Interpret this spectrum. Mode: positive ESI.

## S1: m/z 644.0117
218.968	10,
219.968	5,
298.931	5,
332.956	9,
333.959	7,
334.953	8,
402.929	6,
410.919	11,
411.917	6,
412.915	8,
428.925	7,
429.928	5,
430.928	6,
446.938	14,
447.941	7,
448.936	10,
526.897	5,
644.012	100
Likely inorganic or metal-containing ion. (p = 0.80). Retention 12 s.

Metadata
Organism listed for the study: Rivulariaceae
Instrument: maXis
Preparation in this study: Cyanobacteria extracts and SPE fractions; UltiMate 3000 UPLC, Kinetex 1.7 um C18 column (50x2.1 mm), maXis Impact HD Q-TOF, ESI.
Run details: method: C18 reversed phase LC-MS/MS, maXis Q-TOF, ESI
Study: Cyanobacteria extracts and fractions - LC-MSMS
